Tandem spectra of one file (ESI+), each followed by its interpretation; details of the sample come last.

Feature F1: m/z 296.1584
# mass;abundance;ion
55.055;25;
70.029;52;C3H4NO+
70.065;241;C4H8N+
72.081;193;C4H10N+
74.060;34;C3H8NO+
76.039;22;
84.045;83;C4H6NO+
84.081;233;C5H10N+
84.960;64;
85.065;23;
86.096;323;C5H12N+
87.100;23;
88.039;22;
102.055;24;
110.072;91;C5H8N3+
112.087;37;C5H10N3+
116.071;33;C5H10NO2+
120.081;530;C8H10N+
121.084;108;
123.936;22;
129.102;227;C6H13N2O+
130.050;37;C5H8NO3+
130.106;24;
136.076;119;C8H10NO+
148.061;62;C5H10NO4+
149.001;24;
154.084;126;C6H13NNaO2+
156.077;21;
164.093;139;
167.081;22;
183.074;806;C6H12N2NaO3+
184.078;36;
197.090;39;C7H14N2NaO3+ (C5H9NO lost)
221.803;22;
273.076;44;
296.158;1000;C12H23N3NaO4+ (precursor)
Ion C12H23N3NaO4+, likely [M+Na]+ of C12H23N3O4; structure open. (p = 0.90). Retention 56 s.

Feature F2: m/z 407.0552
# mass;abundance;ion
56.050;21;
70.065;139;C4H8N+
72.081;51;C4H10N+
84.044;41;C4H6NO+
84.081;110;C5H10N+
86.060;23;
86.096;122;C5H12N+
102.055;48;C4H8NO2+
110.071;24;
116.071;21;
120.081;43;C8H10N+
127.087;45;C6H11N2O+
129.102;106;C6H13N2O+
130.087;22;
136.076;43;C8H10NO+
144.081;29;
146.060;191;C9H8NO+
147.113;30;
148.061;37;
155.082;33;
159.092;29;
182.043;103;C6H9NNaO4+
188.071;1000;
191.082;21;
205.097;301;C11H13N2O2+
214.014;95;
216.030;213;
248.002;137;
261.087;81;
289.029;165;C8H14N2NaO4S2+
335.034;124;C9H16N2NaO6S2+ (C3H4O2 lost)
407.055;364;C12H20N2NaO8S2+ (precursor)
Ion C12H20N2NaO8S2+, likely [M+Na]+ of C12H20N2O8S2; structure open. Another ion of the same compound would help confirm this. (p = 0.75). Retention 58 s.

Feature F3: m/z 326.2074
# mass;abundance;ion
56.050;29;
60.045;23;
70.065;1000;C4H8N+
71.069;42;
72.081;144;C4H10N+
84.045;75;C4H6NO+
84.081;175;C5H10N+
86.096;352;C5H12N+
98.060;44;C5H8NO+
102.055;34;
110.071;115;C5H8N3+
115.087;23;
116.071;162;C5H10NO2+
120.081;90;C8H10N+
129.102;137;C6H13N2O+
136.076;43;C8H10NO+
142.047;22;
154.084;22;
156.077;34;
167.154;25;
169.059;122;
183.114;34;
183.150;301;C10H19N2O+
184.153;36;
195.075;41;
197.090;32;
211.144;251;C11H19N2O2+
212.148;41;
213.085;341;
213.123;631;C10H17N2O3+
214.127;77;
229.118;26;
236.967;22;
282.142;82;
283.014;31;
326.207;44;C16H28N3O4+ (precursor)
[M+H]+ of C16H27N3O4; a weak lead is Ile-Pro-Pro, CCC(C)C(N)C(=O)N1CCCC1C(=O)N1CCCC1C(=O)O or something close to it. (p = 0.54). Retention 58 s.
Chance of each structure for C16H27N3O4 [M+H]+: 54% Ile-Pro-Pro, CCC(C)C(N)C(=O)N1CCCC1C(=O)N1CCCC1C(=O)O; 13% Leu-Pro-Pro, CC(C)CC(N)C(=O)N1CCCC1C(=O)N1CCCC1C(=O)O; 33% other

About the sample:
Source: Bacteroides thetatiotaomicron
Mass spectrometer: Q Exactive
Study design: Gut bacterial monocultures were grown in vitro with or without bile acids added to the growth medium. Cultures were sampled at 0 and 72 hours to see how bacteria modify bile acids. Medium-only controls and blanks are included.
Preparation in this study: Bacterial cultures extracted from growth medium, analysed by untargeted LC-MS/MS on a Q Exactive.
Treatment: no bile acids (control)
Time: 72 h
Strain: G000011065 | Bacteroides thetaiotaomicron ATCC 29741
Material: bacterial culture
Title: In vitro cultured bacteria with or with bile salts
